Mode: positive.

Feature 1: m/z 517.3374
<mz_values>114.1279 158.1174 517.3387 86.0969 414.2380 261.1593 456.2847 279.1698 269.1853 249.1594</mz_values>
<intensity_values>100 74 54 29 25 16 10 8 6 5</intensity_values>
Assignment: Ion C28H45N4O5+, likely [M+H]+ of C28H44N4O5; structure open. RT 5.3 min.
Annotated peaks: m/z 517.3387 C28H45N4O5+ precursor | m/z 456.2847 C26H38N3O4+ loss of C2H7NO | m/z 414.2380 C23H32N3O4+ | m/z 279.1698 C15H23N2O3+ | m/z 269.1853 C14H25N2O3+ | m/z 261.1593 C15H21N2O2+ | m/z 249.1594 C14H21N2O2+ | m/z 158.1174 C8H16NO2+ | m/z 114.1279 C7H16N+ | m/z 86.0969 C5H12N+

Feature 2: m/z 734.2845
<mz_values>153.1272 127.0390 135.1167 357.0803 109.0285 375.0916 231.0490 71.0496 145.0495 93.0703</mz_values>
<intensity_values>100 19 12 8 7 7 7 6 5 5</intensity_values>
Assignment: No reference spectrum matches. Candidate ion formulas, none certain: C32H48NO18+ (score 0.38, explains 92%). Low-mass fragments fit 135.1167 C10H15+, 127.0390 C6H7O3+, 109.0285 C6H5O2+, 71.0496 C4H7O+. RT 5.3 min.

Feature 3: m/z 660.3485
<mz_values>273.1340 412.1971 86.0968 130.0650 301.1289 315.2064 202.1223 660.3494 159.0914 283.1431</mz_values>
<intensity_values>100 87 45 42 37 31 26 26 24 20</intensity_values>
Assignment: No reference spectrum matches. No confident formula. Low-mass fragments fit 159.0914 C10H11N2+, 130.0650 C9H8N+, 86.0968 C5H12N+. RT 5.4 min.

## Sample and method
Sample origin: Ceanothus americanus
Acquired on: Orbitrap Fusion
Run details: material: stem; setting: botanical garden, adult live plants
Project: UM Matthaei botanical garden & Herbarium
Keywords: Plant peptides
